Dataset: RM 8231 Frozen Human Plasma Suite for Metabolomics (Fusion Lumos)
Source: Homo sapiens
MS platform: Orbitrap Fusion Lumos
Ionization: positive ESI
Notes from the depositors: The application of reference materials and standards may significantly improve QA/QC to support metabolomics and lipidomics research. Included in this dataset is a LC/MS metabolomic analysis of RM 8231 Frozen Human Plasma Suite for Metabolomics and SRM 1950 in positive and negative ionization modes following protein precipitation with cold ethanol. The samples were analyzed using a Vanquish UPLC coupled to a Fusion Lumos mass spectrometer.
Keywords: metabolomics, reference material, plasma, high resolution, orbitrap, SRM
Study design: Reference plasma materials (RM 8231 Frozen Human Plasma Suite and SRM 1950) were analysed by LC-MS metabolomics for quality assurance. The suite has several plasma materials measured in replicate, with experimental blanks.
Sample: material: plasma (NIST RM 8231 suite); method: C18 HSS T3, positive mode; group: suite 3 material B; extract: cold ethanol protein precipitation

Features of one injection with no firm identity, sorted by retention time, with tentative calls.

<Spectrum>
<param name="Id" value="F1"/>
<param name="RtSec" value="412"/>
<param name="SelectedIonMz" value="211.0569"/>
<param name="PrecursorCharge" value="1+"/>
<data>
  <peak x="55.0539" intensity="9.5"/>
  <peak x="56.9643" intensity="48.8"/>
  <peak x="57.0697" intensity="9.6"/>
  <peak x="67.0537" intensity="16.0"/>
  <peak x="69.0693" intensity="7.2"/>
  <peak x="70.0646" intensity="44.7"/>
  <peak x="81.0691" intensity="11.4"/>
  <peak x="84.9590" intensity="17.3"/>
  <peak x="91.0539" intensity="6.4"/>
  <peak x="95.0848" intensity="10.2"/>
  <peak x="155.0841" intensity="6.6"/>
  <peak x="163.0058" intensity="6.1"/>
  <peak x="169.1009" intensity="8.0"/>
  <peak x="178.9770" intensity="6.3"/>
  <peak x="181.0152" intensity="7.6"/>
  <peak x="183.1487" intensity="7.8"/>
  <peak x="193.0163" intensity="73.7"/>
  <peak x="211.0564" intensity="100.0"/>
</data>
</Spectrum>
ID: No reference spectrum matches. No formula scored well. By mass alone: 81.0691 C6H9+, 69.0693 C5H9+, 67.0537 C5H7+, 57.0697 C4H9+, 55.0539 C4H7+.

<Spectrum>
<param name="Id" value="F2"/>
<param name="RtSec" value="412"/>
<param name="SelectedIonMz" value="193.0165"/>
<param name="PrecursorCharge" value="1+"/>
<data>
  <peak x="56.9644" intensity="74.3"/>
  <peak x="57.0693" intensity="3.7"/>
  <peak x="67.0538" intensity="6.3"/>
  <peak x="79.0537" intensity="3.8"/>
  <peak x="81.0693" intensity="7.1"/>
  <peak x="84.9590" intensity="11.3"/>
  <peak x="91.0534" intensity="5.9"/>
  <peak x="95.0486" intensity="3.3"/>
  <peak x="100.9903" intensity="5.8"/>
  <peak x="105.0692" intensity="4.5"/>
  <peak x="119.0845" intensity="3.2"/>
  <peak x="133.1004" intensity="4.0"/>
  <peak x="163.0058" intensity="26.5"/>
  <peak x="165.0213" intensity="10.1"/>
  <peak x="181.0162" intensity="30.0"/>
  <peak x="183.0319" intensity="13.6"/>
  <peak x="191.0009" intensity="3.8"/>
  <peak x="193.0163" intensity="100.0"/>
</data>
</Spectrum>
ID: Likely calcium adduct ion: CaC8H9O3+.

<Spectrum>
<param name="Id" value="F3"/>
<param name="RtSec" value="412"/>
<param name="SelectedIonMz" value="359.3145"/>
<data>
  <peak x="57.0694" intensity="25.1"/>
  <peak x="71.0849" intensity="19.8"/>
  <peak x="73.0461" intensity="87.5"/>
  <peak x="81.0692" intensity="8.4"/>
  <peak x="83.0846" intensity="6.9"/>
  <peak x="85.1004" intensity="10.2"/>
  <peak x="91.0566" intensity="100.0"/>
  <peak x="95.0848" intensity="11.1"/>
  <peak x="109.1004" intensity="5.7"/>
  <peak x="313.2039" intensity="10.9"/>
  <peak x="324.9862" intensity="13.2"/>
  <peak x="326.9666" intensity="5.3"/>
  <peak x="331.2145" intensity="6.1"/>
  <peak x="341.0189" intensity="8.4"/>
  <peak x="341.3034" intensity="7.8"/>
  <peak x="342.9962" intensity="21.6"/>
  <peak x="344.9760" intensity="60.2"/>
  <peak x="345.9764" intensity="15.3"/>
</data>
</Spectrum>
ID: Ion formula C21H43O4+; adduct and structure open. Some main peaks are unassigned, so the spectrum may be mixed.

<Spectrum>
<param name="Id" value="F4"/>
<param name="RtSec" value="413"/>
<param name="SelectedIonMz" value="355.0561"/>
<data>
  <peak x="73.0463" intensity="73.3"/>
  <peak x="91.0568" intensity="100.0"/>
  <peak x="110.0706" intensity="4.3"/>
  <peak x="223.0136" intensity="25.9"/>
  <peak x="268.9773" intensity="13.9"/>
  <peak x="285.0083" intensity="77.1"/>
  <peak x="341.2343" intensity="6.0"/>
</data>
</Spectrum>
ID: Reads as siloxane background ion.

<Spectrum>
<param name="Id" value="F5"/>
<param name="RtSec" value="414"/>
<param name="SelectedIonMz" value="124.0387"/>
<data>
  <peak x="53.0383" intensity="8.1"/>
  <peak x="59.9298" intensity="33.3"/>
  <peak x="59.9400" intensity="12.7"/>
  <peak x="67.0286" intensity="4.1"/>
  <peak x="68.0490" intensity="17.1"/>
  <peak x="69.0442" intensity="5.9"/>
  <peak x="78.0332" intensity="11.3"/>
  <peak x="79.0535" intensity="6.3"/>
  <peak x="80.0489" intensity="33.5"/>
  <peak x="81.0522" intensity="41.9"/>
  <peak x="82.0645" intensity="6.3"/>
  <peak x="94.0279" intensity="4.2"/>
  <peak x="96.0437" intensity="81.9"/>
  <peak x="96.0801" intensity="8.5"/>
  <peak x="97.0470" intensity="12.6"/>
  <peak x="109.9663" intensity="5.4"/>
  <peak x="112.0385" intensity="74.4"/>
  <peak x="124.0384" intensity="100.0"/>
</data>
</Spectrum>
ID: Ion C6H6NO2+, likely [M+H]+ of C6H5NO2; structure open.
Annotated peaks: 124.0384 C6H6NO2+ precursor | 96.0437 C5H6NO+ loss of CO | 94.0279 C5H4NO+ loss of CH2O | 80.0489 C5H6N+ loss of CO2 | 78.0332 C5H4N+ loss of CH2O2 | 68.0490 C4H6N+ loss of C2O2 | 53.0383 C4H5+ loss of C2HNO2

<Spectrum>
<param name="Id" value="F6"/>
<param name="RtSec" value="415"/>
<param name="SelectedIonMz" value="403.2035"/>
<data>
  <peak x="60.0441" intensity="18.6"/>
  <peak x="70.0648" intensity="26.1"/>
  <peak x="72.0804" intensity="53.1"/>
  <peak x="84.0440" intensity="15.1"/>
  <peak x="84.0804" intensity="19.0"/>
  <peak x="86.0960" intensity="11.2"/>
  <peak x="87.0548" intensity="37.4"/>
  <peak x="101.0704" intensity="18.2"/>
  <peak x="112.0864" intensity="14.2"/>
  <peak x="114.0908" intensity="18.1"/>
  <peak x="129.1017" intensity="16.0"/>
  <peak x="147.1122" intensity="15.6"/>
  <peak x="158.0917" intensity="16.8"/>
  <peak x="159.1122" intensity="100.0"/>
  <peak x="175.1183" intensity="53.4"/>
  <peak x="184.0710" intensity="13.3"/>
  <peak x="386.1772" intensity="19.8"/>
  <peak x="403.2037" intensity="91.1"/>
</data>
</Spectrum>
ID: Ion C14H27N8O6+, likely [M+H]+ of C14H26N8O6; structure open. Class: Polypeptides. A better scan would help confirm this.
Structure candidates for C14H26N8O6 [M+H]+, most likely first: Asn-Asn-Arg, NC(=O)CC(N)C(=O)NC(CC(N)=O)C(=O)NC(CCCN=C(N)N)C(=O)O (37%) | something else (63%)
Annotated peaks: 403.2037 C14H27N8O6+ precursor | 184.0710 C7H10N3O3+ | 175.1183 C6H15N4O2+ | 159.1122 C7H15N2O2+ | 158.0917 C6H12N3O2+ | 147.1122 C6H15N2O2+ | 129.1017 C6H13N2O+ | 114.0908 C6H12NO+ | 112.0864 C5H10N3+ | 101.0704 C4H9N2O+ | 87.0548 C3H7N2O+ | 86.0960 C5H12N+ | 84.0804 C5H10N+ | 84.0440 C4H6NO+ | 72.0804 C4H10N+ | 70.0648 C4H8N+ | 60.0441 C2H6NO+

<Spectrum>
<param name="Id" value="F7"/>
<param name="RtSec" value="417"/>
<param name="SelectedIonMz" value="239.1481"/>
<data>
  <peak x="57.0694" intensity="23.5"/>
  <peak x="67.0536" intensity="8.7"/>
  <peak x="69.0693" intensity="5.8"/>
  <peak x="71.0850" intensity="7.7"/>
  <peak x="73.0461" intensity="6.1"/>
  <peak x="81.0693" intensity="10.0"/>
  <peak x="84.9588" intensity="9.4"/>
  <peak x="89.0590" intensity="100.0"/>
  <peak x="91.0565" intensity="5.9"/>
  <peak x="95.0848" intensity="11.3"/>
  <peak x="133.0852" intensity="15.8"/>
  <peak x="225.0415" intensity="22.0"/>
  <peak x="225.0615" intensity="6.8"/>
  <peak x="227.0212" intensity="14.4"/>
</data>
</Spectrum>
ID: Ion C10H23O6+, likely [M+H]+ of C10H22O6; structure open.
Structure candidates for C10H22O6 [M+H]+, most likely first: pentaethylene glycol, OCCOCCOCCOCCOCCO (44%) | something else (56%)
Annotated peaks: 133.0852 C6H13O3+ | 95.0848 C7H11+ | 89.0590 C4H9O2+ | 81.0693 C6H9+ | 71.0850 C5H11+ | 69.0693 C5H9+ | 67.0536 C5H7+ | 57.0694 C4H9+

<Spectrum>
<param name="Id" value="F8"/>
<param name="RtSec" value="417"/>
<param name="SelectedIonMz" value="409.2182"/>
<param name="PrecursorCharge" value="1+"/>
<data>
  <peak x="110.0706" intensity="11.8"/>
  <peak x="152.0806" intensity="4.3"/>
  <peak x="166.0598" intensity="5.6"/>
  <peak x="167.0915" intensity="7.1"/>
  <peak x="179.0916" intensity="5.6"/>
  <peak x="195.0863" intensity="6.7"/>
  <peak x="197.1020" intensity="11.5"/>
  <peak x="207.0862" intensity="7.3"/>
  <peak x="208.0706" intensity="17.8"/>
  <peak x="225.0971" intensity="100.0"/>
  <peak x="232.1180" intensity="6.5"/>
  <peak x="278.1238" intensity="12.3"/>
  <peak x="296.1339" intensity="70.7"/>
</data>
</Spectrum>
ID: Ion formula probably C18H29N6O5+.
Annotated peaks: 296.1339 C12H18N5O4+ | 278.1238 C14H18N2O4+• | 232.1180 C11H14N5O+ | 225.0971 C9H13N4O3+ | 208.0706 C9H10N3O3+ | 207.0862 C9H11N4O2+ | 197.1020 C8H13N4O2+ | 195.0863 C8H11N4O2+ | 179.0916 C8H11N4O+ | 167.0915 C7H11N4O+ | 166.0598 C7H8N3O2+ | 152.0806 C7H10N3O+ | 110.0706 C5H8N3+

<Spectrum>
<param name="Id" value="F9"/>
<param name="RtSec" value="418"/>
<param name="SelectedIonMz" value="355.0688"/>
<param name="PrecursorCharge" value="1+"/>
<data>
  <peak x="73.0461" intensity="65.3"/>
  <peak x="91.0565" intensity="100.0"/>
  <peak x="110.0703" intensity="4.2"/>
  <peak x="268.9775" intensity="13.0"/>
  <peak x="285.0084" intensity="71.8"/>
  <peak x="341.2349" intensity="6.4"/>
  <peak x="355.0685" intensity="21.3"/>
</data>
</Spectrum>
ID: Reads as siloxane background ion.

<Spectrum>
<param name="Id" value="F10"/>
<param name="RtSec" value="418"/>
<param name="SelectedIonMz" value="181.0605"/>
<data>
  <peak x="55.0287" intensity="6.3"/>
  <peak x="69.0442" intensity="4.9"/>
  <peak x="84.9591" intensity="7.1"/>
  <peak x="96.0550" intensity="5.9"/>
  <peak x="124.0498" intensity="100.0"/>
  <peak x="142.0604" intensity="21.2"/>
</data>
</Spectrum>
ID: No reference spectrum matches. No formula scored well. By mass alone: 124.0498 C5H6N3O+, 55.0287 C2H3N2+.

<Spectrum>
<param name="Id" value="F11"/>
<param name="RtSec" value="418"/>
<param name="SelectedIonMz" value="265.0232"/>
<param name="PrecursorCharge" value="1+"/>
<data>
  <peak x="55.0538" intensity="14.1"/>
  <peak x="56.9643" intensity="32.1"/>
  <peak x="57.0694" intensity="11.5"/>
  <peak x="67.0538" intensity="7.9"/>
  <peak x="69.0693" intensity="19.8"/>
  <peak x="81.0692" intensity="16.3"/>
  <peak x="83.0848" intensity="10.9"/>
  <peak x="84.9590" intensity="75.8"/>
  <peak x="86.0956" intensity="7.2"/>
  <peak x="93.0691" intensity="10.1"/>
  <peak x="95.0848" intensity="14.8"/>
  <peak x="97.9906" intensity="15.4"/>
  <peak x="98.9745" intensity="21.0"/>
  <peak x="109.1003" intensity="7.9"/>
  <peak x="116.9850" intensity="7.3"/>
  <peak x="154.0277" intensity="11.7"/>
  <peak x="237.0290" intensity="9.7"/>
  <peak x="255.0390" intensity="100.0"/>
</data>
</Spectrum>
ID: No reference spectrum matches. No formula scored well. By mass alone: 57.0694 C4H9+, 55.0538 C4H7+.

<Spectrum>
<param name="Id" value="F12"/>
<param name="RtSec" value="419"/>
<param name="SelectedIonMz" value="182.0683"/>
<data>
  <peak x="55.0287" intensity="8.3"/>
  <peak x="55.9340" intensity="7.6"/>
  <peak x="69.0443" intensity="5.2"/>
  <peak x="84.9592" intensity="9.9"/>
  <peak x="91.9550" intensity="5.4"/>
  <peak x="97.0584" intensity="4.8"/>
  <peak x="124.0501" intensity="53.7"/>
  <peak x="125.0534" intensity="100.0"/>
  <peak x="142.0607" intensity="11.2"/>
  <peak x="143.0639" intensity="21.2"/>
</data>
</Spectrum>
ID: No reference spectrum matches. No formula scored well. By mass alone: 124.0501 C5H6N3O+, 69.0443 C3H5N2+, 55.0287 C2H3N2+.

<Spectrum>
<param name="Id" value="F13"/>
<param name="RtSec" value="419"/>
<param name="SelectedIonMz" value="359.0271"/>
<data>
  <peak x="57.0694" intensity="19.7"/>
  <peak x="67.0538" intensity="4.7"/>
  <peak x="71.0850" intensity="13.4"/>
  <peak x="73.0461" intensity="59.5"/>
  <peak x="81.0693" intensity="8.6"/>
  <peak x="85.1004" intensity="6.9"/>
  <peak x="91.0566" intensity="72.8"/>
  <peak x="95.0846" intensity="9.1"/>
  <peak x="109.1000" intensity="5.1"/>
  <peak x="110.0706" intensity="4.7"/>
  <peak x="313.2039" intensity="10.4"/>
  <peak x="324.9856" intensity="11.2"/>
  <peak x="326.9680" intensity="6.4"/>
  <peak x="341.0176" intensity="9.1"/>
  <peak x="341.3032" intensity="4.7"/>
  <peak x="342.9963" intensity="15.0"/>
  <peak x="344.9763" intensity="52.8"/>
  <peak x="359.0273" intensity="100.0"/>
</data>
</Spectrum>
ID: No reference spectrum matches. No formula scored well. By mass alone: 110.0706 C5H8N3+, 109.1000 C8H13+, 95.0846 C7H11+, 85.1004 C6H13+, 81.0693 C6H9+, 71.0850 C5H11+, 67.0538 C5H7+, 57.0694 C4H9+.

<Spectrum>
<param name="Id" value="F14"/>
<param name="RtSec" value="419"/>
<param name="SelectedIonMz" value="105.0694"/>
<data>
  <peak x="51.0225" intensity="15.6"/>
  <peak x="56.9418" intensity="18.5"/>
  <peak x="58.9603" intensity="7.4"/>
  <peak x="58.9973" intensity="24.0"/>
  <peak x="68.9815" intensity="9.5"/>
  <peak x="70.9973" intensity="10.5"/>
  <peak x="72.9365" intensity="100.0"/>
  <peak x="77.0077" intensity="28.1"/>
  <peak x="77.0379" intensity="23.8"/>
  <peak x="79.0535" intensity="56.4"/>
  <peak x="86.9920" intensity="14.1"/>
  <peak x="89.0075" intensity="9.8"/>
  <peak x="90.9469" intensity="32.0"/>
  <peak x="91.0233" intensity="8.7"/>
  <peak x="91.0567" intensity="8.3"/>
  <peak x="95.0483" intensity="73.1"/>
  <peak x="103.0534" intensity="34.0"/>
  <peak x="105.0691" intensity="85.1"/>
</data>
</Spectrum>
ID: Ion formula probably C8H9+.

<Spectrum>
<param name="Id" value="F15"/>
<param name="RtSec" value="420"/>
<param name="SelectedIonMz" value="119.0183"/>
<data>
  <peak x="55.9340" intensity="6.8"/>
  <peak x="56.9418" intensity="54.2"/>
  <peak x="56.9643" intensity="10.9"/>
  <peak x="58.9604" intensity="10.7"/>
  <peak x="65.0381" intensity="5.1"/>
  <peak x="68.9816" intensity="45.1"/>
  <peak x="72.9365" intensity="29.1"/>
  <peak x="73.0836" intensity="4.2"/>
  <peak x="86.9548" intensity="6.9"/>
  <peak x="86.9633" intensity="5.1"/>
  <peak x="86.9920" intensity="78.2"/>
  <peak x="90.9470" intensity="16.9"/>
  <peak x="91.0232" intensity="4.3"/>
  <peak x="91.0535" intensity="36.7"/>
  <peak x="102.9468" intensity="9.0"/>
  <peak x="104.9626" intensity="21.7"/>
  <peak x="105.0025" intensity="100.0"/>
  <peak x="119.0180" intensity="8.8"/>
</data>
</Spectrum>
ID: Likely magnesium adduct ion: MgC2H7O4+.
